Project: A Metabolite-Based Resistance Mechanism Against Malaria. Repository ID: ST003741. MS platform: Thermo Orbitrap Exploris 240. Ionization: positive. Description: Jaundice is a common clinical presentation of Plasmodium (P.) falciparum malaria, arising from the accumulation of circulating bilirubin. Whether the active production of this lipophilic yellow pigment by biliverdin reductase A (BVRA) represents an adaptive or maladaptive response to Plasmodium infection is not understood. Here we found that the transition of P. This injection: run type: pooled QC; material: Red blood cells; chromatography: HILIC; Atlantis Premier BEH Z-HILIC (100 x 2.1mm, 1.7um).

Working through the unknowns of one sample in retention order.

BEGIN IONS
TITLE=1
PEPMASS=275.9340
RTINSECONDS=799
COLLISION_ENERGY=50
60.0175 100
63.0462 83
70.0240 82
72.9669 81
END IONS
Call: Reads as inorganic or metal-containing ion. This scan alone may not settle the call.

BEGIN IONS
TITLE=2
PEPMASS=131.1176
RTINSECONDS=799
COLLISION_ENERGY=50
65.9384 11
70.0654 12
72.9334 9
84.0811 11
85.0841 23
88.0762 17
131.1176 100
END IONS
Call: C6H15N2O+; most likely C6H14N2O as [M+H]+. No structure assigned.

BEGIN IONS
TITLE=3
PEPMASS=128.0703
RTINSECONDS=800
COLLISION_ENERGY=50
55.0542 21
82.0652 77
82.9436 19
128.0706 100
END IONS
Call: C6H10NO2+; most likely C6H9NO2 as [M+H]+. No structure assigned.
Peak assignments: 55.0542 C4H7+ (loss of C2H3NO2); 82.0652 C5H8N+ (loss of CH2O2); 128.0706 C6H10NO2+ precursor
Structure candidates for C6H9NO2 [M+H]+, most likely first: 4-Methylene-proline, C=C1CNC(C(=O)O)C1: 0.21; 2,3,4,5-tetrahydropyridine-2-carboxylic acid, O=C(O)C1CCCC=N1: 0.10; [(2R)-4-methylidenepyrrolidin-2-yl] formate, C=C1CNC(OC=O)C1: 0.03; other: 0.66

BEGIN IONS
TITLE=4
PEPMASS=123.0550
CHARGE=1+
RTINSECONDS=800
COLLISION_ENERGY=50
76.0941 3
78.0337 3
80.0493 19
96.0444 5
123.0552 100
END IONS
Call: [M+H]+ of C6H6N2O, probably Nicotinamide, NC(=O)c1cccnc1. Class: Pyridines and derivatives.
Peak assignments: 78.0337 C5H4N+ (loss of CH3NO); 80.0493 C5H6N+ (loss of HNCO); 96.0444 C5H6NO+ (loss of HCN); 123.0552 C6H7N2O+ precursor
Structure candidates for C6H6N2O [M+H]+, most likely first: Nicotinamide, NC(=O)c1cccnc1: 0.70; other: 0.30

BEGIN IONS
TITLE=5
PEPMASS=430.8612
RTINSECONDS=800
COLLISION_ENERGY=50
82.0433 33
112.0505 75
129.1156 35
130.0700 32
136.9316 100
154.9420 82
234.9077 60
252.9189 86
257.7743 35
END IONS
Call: Reads as inorganic or metal-containing ion. The spectrum may be mixed.

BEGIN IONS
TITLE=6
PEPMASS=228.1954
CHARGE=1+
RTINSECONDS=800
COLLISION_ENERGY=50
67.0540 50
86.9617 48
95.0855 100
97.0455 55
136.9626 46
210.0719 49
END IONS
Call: Composition C13H26NO2+; not identified further. Much of the strong signal is not assigned to this ion.

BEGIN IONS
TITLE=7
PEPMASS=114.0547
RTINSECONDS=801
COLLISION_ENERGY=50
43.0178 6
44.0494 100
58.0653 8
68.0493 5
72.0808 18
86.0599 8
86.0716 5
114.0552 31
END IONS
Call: Composition C5H8NO2+; not identified further. The spectrum may be mixed.
Peak assignments: 43.0178 C2H3O+ (loss of C3H5NO); 44.0494 C2H6N+ (loss of C3H2O2); 58.0653 C3H8N+ (loss of C2O2); 68.0493 C4H6N+ (loss of CH2O2); 86.0599 C4H8NO+ (loss of CO); 114.0552 C5H8NO2+ precursor
Structure candidates, most likely first: N-acetylalanine, CC(=O)NC(C)C(=O)O as [M+H-H2O]+: 0.27; 1-methylpyrrole-2,4-diol, Cn1cc(O)cc1O as [M+H]+: 0.04; other: 0.69

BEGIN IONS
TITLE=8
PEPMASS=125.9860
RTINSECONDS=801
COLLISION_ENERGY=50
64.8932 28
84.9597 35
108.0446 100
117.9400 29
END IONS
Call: Reads as inorganic or metal-containing ion.

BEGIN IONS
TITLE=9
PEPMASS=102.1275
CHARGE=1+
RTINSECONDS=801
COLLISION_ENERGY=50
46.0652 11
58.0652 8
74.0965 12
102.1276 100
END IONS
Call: [M+H]+ of C6H15N, probably Triethylamine, CCN(CC)CC. Class: Organonitrogen compounds.
Peak assignments: 46.0652 C2H8N+ (loss of C4H8); 58.0652 C3H8N+ (loss of C3H8); 74.0965 C4H12N+ (loss of C2H4); 102.1276 C6H16N+ precursor
Structure candidates for C6H15N [M+H]+, most likely first: Triethylamine, CCN(CC)CC: 0.71; other: 0.29

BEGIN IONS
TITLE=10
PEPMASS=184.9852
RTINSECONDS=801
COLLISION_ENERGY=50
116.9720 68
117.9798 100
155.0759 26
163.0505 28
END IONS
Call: Reads as inorganic or metal-containing ion.

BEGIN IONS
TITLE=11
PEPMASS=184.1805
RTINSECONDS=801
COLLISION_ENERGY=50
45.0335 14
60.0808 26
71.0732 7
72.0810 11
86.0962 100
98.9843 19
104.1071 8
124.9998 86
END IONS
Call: Best ion formula, uncertain: C10H22N3+. The spectrum may be mixed.
Peak assignments: 60.0808 C3H10N+; 72.0810 C4H10N+; 86.0962 C5H12N+ (loss of C5H10N2)

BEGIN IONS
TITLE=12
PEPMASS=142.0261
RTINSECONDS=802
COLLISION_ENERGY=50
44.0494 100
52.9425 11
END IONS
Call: [M+H]+ of C2H8NO4P; best candidate, uncertain: Ethanolamine phosphate, NCCOP(=O)(O)O. This scan alone may not settle the call.
Peak assignments: 44.0494 C2H6N+ (loss of H3PO4)
Structure candidates for C2H8NO4P [M+H]+, most likely first: Ethanolamine phosphate, NCCOP(=O)(O)O: 0.56; other: 0.44

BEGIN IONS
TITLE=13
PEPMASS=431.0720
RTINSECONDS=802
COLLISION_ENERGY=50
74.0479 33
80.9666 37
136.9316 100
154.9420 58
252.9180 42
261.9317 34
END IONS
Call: Reads as inorganic or metal-containing ion. The spectrum may be mixed.

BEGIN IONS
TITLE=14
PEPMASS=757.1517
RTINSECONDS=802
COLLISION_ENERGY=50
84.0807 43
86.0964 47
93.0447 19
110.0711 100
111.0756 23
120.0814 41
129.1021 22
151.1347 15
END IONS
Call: Ranked ion formulas (unconfirmed): C23H35F2N4O20S+ (score 1.00, explains 82%). The first would be C23H34F2N4O20S as [M+H]+. Under C23H35F2N4O20S+: main product ions: 151.1347 C5H16FN4+, 129.1021 C6H13N2O+, 110.0711 C5H8N3+, 93.0447 C5H5N2+, 86.0964 C5H12N+, 84.0807 C5H10N+. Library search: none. The spectrum may be mixed.

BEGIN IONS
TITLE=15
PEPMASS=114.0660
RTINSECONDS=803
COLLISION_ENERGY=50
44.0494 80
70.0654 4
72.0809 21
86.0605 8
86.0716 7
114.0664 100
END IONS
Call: [M+H]+ of C4H7N3O, probably Creatinine, CN1CC(=O)NC1=N. Class: Carboxylic acids and derivatives.
Peak assignments: 44.0494 C2H6N+ (loss of C2H2N2O); 86.0716 C3H8N3+ (loss of CO); 114.0664 C4H8N3O+ precursor
Structure candidates for C4H7N3O [M+H]+, most likely first: Creatinine, CN1CC(=O)NC1=N: 0.87; other: 0.13

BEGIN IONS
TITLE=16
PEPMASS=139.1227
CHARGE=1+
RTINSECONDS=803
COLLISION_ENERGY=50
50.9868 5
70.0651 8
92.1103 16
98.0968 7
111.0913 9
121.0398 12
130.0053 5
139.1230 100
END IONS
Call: Composition C8H15N2+; not identified further.
